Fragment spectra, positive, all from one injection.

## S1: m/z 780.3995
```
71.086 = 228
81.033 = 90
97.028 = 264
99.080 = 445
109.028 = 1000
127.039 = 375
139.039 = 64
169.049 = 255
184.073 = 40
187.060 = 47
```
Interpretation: Best ion formula, uncertain: C36H62NO17+. Retention time: 447 s.
Peaks:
- 187.060 = C8H11O5+
- 169.049 = C8H9O4+
- 139.039 = C7H7O3+
- 127.039 = C6H7O3+
- 109.028 = C6H5O2+
- 99.080 = C6H11O+
- 97.028 = C5H5O2+
- 81.033 = C5H5O+
- 71.086 = C5H11+

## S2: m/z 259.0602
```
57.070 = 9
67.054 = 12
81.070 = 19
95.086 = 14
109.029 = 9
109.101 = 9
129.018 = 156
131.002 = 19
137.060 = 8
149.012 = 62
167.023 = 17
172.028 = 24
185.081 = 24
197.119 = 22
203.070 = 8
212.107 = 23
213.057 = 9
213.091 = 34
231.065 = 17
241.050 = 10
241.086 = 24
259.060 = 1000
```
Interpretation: Best ion formula, uncertain: C14H11O5+. Retention time: 448 s.

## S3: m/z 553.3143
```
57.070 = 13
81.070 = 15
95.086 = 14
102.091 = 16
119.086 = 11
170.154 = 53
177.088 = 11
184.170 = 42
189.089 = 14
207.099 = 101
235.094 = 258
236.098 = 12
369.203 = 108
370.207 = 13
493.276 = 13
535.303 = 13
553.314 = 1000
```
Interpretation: By mass alone: 170.154 C10H20NO+, 102.091 C5H12NO+, 95.086 C7H11+, 81.070 C6H9+, 57.070 C4H9+. Retention time: 448 s.

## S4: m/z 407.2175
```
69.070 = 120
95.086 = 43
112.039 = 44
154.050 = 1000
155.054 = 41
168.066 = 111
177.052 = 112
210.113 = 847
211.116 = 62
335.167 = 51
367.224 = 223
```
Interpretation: By mass alone: 168.066 C8H10NO3+, 154.050 C7H8NO3+, 69.070 C5H9+. Retention time: 448 s.

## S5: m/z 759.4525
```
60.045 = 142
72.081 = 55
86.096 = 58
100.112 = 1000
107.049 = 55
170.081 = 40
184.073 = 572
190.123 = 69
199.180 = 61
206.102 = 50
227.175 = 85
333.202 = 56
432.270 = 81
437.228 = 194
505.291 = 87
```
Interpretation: By mass alone: 107.049 C7H7O+, 100.112 C6H14N+, 86.096 C5H12N+, 72.081 C4H10N+, 60.045 C2H6NO+. Retention time: 450 s.

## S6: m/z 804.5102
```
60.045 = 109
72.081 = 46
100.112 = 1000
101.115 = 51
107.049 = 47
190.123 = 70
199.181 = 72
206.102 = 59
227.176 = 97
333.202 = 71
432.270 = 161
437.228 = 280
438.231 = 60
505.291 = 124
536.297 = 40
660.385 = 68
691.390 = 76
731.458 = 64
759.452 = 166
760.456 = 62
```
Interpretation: Losses from the precursor: C2H7N to 759.452. By mass alone: 100.112 C6H14N+, 60.045 C2H6NO+. Retention time: 452 s.

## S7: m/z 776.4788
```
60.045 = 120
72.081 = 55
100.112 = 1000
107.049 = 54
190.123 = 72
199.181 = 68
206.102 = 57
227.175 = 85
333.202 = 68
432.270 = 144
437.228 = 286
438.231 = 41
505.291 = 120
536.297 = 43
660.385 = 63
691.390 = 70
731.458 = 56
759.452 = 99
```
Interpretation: By mass alone: 107.049 C7H7O+, 100.112 C6H14N+, 72.081 C4H10N+, 60.045 C2H6NO+. Retention time: 453 s.

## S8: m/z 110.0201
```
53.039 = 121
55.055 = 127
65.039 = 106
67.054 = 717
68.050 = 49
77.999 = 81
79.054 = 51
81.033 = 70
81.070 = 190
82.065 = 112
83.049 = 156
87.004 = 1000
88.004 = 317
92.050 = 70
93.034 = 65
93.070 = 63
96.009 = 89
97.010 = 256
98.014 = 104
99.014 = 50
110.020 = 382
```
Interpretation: Reads as magnesium adduct ion (MgC2H4N3O+). This scan alone may not settle the call. Retention time: 454 s.

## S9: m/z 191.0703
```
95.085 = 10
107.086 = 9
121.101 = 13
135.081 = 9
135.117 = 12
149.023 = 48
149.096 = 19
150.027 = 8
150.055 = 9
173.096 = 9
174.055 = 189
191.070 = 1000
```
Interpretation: Reads as calcium adduct ion (CaC5H15N2O3+). This scan alone may not settle the call. Retention time: 456 s.

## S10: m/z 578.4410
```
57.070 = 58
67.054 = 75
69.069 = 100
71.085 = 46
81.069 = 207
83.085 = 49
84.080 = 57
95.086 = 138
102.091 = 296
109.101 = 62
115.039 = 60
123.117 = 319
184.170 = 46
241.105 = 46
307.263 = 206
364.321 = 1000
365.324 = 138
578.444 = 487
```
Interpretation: Best ion formula, uncertain: C34H60NO6+. Retention time: 456 s.
Peaks:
- 578.444 = precursor
- 364.321 = C23H42NO2+
- 307.263 = C20H35O2+
- 184.170 = C11H22NO+
- 123.117 = C9H15+
- 115.039 = C5H7O3+
- 109.101 = C8H13+
- 102.091 = C5H12NO+
- 95.086 = C7H11+
- 84.080 = C5H10N+
- 83.085 = C6H11+
- 81.069 = C6H9+
- 71.085 = C5H11+
- 69.069 = C5H9+
- 67.054 = C5H7+
- 57.070 = C4H9+

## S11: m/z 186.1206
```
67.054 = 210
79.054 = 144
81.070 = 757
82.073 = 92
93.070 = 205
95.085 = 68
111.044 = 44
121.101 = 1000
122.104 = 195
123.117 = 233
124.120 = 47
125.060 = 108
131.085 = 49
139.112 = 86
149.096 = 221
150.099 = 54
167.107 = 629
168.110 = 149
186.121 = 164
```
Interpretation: Ion C10H17O3+, likely [M+H]+ of C10H16O3; structure open. What was isolated is the M+1 isotope of that ion. Retention time: 458 s.

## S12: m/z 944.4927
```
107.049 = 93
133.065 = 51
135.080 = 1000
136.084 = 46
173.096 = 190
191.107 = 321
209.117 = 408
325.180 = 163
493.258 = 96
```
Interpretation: Ion C57H70NO11+, likely [M+NH4]+ of C57H66O11; structure open. Retention time: 459 s.
Peaks:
- 493.258 = C30H37O6+
- 325.180 = C21H25O3+
- 209.117 = C12H17O3+
- 191.107 = C12H15O2+
- 173.096 = C12H13O+
- 135.080 = C9H11O+
- 133.065 = C9H9O+
- 107.049 = C7H7O+
Chance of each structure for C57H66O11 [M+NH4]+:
- CC(C)(c1ccc(OCC(O)CO)cc1)c1ccc(OCC(O)COc2ccc(C(C)(C)c3ccc(OCC(O)COc4ccc(C(C)(C)c5ccc(OCC6CO6)cc5)cc4)cc3)cc2)cc1 (in silico): 16%
- other: 84%

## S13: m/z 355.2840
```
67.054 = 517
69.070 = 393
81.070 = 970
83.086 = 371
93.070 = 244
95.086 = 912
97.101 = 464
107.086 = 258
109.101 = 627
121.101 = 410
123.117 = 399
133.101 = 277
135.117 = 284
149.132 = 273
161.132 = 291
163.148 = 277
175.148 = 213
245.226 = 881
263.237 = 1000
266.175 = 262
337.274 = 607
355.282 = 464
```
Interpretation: Ion C21H39O4+, likely [M+H]+ of C21H38O4; structure open. Retention time: 459 s.
Peaks:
- 355.282 = precursor
- 337.274 = C21H37O3+ (H2O lost)
- 263.237 = C18H31O+ (C3H8O3 lost)
- 245.226 = C18H29+
- 175.148 = C13H19+
- 163.148 = C12H19+
- 161.132 = C12H17+
- 149.132 = C11H17+
- 135.117 = C10H15+
- 133.101 = C10H13+
- 123.117 = C9H15+
- 109.101 = C8H13+
- 107.086 = C8H11+
- 97.101 = C7H13+
- 95.086 = C7H11+
- 93.070 = C7H9+
- 83.086 = C6H11+
- 81.070 = C6H9+
- 69.070 = C5H9+
- 67.054 = C5H7+

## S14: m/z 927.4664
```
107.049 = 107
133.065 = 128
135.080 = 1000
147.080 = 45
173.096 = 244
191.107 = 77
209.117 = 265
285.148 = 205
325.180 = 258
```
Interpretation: Best ion formula, uncertain: C57H67O11+. Retention time: 459 s.
Peaks:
- 325.180 = C21H25O3+
- 285.148 = C18H21O3+
- 209.117 = C12H17O3+
- 191.107 = C12H15O2+
- 173.096 = C12H13O+
- 147.080 = C10H11O+
- 135.080 = C9H11O+
- 133.065 = C9H9O+
- 107.049 = C7H7O+

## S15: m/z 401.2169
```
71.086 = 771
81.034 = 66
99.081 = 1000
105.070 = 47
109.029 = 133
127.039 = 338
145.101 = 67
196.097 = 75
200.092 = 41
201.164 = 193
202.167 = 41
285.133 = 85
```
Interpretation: Ion C20H33O8+, likely [M+H]+ of C20H32O8; structure open. Retention time: 460 s.
Peaks:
- 285.133 = C14H21O6+
- 201.164 = C15H21+
- 145.101 = C11H13+
- 127.039 = C6H7O3+
- 109.029 = C6H5O2+
- 105.070 = C8H9+
- 99.081 = C6H11O+
- 81.034 = C5H5O+
- 71.086 = C5H11+

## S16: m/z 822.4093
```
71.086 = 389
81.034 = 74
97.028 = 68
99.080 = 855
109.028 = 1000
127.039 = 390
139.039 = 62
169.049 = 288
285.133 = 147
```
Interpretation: Ion C38H64NO18+, likely [M+NH4]+ of C38H60O18; structure open. Retention time: 461 s.
Peaks:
- 285.133 = C14H21O6+
- 169.049 = C8H9O4+
- 139.039 = C7H7O3+
- 127.039 = C6H7O3+
- 109.028 = C6H5O2+
- 99.080 = C6H11O+
- 97.028 = C5H5O2+
- 81.034 = C5H5O+
- 71.086 = C5H11+

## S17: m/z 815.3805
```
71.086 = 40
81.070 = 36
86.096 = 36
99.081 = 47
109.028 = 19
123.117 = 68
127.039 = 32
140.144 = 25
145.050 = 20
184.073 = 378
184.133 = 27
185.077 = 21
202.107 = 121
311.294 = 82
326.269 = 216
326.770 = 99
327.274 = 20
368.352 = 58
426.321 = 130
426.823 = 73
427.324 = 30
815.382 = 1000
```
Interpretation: By mass alone: 145.050 C6H9O4+, 140.144 C9H18N+, 127.039 C6H7O3+, 123.117 C9H15+, 109.028 C6H5O2+, 99.081 C6H11O+, 86.096 C5H12N+, 81.070 C6H9+, 71.086 C5H11+. Retention time: 462 s.

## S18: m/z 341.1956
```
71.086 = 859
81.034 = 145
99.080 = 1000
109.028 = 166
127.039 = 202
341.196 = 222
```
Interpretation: Best ion formula, uncertain: C18H29O6+. Another ion of the same compound would help confirm this. Retention time: 462 s.
Peaks:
- 341.196 = precursor
- 127.039 = C6H7O3+
- 109.028 = C6H5O2+
- 99.080 = C6H11O+
- 81.034 = C5H5O+
- 71.086 = C5H11+

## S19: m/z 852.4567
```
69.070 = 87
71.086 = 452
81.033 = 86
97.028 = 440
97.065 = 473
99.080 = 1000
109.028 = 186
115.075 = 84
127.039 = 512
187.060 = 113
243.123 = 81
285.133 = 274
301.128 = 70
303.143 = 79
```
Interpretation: By mass alone: 127.039 C6H7O3+, 115.075 C6H11O2+, 109.028 C6H5O2+, 99.080 C6H11O+, 97.065 C6H9O+, 97.028 C5H5O2+, 81.033 C5H5O+, 71.086 C5H11+, 69.070 C5H9+. Retention time: 463 s.

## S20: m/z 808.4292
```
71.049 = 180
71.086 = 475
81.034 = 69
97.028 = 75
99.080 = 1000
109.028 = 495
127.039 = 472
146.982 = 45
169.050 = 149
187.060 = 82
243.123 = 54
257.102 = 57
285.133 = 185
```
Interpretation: Ion C38H66NO17+, likely [M+NH4]+ of C38H62O17; structure open. Retention time: 463 s.
Peaks:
- 285.133 = C14H21O6+
- 257.102 = C12H17O6+
- 243.123 = C12H19O5+
- 187.060 = C8H11O5+
- 169.050 = C8H9O4+
- 127.039 = C6H7O3+
- 109.028 = C6H5O2+
- 99.080 = C6H11O+
- 97.028 = C5H5O2+
- 81.034 = C5H5O+
- 71.086 = C5H11+
- 71.049 = C4H7O+

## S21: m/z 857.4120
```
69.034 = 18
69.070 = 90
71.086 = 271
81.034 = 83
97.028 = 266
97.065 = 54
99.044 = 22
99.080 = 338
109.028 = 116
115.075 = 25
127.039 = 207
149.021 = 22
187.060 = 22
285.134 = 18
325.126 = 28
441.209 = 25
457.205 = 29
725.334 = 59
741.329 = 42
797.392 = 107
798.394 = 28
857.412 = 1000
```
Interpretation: Losses from the precursor: C2H4O2 to 797.392. By mass alone: 127.039 C6H7O3+, 115.075 C6H11O2+, 109.028 C6H5O2+, 99.080 C6H11O+, 99.044 C5H7O2+, 97.065 C6H9O+, 97.028 C5H5O2+, 81.034 C5H5O+, 71.086 C5H11+, 69.070 C5H9+, 69.034 C4H5O+. Retention time: 463 s.

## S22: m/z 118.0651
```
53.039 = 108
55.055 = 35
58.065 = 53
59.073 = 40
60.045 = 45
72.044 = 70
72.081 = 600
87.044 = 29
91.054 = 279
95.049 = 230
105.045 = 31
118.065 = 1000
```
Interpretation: Best ion formula, uncertain: C8H8N+. Retention time: 464 s.

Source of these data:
Species: Alternaria
MS platform: Q Exactive
Sample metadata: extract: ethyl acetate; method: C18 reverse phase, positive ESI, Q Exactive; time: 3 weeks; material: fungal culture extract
Project: Chemical and Genetic Fungal Diversity
